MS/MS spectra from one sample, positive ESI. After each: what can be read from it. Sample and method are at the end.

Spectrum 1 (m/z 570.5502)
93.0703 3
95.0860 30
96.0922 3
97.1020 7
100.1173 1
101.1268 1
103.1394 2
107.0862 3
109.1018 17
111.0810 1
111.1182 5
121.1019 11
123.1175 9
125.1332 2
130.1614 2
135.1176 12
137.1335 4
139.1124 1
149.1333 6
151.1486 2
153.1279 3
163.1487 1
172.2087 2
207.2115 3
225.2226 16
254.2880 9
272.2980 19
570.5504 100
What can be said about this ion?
Tentative composition C35H72NO4+. A better scan would help confirm this. Confidence 0.58. tR 987 s.
Peak assignments: m/z 570.5504 precursor; m/z 225.2226 C15H29O+; m/z 207.2115 C15H27+; m/z 163.1487 C12H19+; m/z 153.1279 C10H17O+; m/z 151.1486 C11H19+; m/z 149.1333 C11H17+; m/z 139.1124 C9H15O+; m/z 137.1335 C10H17+; m/z 135.1176 C10H15+; m/z 125.1332 C9H17+; m/z 123.1175 C9H15+; m/z 121.1019 C9H13+; m/z 111.1182 C8H15+; m/z 111.0810 C7H11O+; m/z 109.1018 C8H13+; m/z 107.0862 C8H11+; m/z 97.1020 C7H13+; m/z 95.0860 C7H11+; m/z 93.0703 C7H9+

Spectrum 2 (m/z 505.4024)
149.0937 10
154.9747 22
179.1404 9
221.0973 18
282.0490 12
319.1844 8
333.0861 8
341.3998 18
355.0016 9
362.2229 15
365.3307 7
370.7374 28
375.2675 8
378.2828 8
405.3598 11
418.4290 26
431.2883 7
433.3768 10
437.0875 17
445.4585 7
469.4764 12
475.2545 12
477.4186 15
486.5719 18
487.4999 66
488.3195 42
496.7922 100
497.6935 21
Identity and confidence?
Tentative composition C30H53N2O4+. A better scan would help confirm this. Some main peaks are unassigned, so the spectrum may be mixed. tR 989 s.

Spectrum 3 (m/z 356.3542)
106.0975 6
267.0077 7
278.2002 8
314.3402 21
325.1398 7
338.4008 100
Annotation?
Composition C22H46NO2+; not identified further. Some main peaks are unassigned, so the spectrum may be mixed. tR 991 s.

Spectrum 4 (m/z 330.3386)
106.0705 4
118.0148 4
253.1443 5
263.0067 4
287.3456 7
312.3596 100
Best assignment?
Composition C20H44NO2+; not identified further. A better scan would help confirm this. Some main peaks are unassigned, so the spectrum may be mixed. tR 996 s.

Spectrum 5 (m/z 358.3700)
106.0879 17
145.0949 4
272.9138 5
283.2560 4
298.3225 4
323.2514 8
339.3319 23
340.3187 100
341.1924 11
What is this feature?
Tentative composition C22H48NO2+. A better scan would help confirm this. tR 996 s.

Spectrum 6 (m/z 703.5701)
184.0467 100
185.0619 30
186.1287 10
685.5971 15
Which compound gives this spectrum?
Tentative composition C47H75O4+. A better scan would help confirm this. Some main peaks are unassigned, so the spectrum may be mixed. tR 997 s.

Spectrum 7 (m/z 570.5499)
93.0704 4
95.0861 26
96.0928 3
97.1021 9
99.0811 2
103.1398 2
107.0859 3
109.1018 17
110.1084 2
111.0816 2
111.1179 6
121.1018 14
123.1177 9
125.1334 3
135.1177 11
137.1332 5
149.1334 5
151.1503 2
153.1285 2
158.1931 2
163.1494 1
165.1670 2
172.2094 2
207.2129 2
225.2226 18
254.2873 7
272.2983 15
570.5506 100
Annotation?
Tentative composition C35H72NO4+. A better scan would help confirm this. Confidence 0.70. tR 998 s.
Peak assignments: m/z 570.5506 precursor; m/z 225.2226 C15H29O+; m/z 207.2129 C15H27+; m/z 163.1494 C12H19+; m/z 153.1285 C10H17O+; m/z 149.1334 C11H17+; m/z 137.1332 C10H17+; m/z 135.1177 C10H15+; m/z 125.1334 C9H17+; m/z 123.1177 C9H15+; m/z 121.1018 C9H13+; m/z 111.1179 C8H15+; m/z 111.0816 C7H11O+; m/z 109.1018 C8H13+; m/z 107.0859 C8H11+; m/z 99.0811 C6H11O+; m/z 97.1021 C7H13+; m/z 95.0861 C7H11+; m/z 93.0704 C7H9+

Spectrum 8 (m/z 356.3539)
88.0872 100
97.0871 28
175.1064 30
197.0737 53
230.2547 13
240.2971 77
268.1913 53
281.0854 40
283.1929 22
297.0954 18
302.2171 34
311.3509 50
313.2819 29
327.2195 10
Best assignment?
Composition C22H46NO2+; not identified further. Some main peaks are unassigned, so the spectrum may be mixed. tR 1001 s.

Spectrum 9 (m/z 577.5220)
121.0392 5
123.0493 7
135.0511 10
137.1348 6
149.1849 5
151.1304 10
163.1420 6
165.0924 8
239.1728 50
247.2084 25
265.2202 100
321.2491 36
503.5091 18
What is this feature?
Composition C37H69O4+; not identified further. A better scan would help confirm this. Some main peaks are unassigned, so the spectrum may be mixed. tR 1003 s.

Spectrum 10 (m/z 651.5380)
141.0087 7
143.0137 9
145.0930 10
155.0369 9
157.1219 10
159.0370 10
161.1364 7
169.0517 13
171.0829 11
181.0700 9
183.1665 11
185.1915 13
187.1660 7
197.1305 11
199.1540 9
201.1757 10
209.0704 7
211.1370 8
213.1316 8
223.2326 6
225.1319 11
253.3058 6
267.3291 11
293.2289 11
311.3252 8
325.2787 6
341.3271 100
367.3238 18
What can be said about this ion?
Composition C43H71O4+; not identified further. A better scan would help confirm this. Some main peaks are unassigned, so the spectrum may be mixed. tR 1004 s.

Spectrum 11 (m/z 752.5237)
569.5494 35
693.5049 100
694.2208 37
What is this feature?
Composition C40H76NNaO8P+; not identified further. A better scan would help confirm this. tR 1006 s.

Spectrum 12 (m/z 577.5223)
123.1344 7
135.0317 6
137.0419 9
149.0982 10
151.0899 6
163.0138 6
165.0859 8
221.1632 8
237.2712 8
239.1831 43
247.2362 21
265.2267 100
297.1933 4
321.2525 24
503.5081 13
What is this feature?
Tentative composition C37H69O4+. A better scan would help confirm this. Some main peaks are unassigned, so the spectrum may be mixed. tR 1013 s.

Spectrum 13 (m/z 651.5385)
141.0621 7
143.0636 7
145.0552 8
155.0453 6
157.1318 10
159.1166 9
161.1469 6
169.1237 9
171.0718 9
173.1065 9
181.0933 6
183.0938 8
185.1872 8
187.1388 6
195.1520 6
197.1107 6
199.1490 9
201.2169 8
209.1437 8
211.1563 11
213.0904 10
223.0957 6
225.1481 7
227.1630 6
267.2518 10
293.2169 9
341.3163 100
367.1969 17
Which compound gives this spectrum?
Tentative composition C43H71O4+. A better scan would help confirm this. Some main peaks are unassigned, so the spectrum may be mixed. tR 1013 s.

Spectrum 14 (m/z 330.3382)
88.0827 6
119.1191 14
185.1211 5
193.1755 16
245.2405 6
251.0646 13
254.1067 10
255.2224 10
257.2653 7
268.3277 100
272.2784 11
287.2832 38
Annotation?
Tentative composition C20H44NO2+. Some main peaks are unassigned, so the spectrum may be mixed. tR 1016 s.

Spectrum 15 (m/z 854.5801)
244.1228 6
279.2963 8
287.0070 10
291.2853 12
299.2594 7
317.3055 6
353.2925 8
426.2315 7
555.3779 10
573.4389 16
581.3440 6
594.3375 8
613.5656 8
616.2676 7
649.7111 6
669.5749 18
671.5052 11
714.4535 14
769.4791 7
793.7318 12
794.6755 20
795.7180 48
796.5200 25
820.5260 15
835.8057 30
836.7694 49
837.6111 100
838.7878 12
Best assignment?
Tentative composition C43H85NO13P+. A better scan would help confirm this. Some main peaks are unassigned, so the spectrum may be mixed. tR 1017 s.

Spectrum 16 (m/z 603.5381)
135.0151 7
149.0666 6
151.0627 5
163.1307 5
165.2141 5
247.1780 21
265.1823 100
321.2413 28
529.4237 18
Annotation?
Tentative composition C39H71O4+. Confidence 0.58. tR 1017 s.
Peak assignments: m/z 265.1823 C16H25O3+

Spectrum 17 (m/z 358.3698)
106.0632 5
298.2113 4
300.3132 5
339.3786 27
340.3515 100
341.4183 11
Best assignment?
Composition C22H48NO2+; not identified further. tR 1018 s.

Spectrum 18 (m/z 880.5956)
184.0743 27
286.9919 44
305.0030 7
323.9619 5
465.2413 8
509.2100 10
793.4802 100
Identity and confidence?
Tentative composition C45H87NO13P+. A better scan would help confirm this. tR 1018 s.

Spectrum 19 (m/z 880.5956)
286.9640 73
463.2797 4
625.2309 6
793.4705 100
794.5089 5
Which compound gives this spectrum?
Tentative composition C45H87NO13P+. tR 1018 s.

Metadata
Sample origin: Homo sapiens
Mass spectrometer: LTQ Orbitrap Velos
Study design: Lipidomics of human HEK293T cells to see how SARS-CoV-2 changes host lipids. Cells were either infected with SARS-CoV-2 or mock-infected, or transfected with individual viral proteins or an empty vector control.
This injection: time: 48 h; treatment: viral protein NSP9 plasmid; material: cells; strain: HEK293T
Title: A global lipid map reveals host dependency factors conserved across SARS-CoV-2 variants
Keywords: SARS-CoV-2, coronavirus, COVID-19, lipidomics, triacylglycerol, lipid droplets
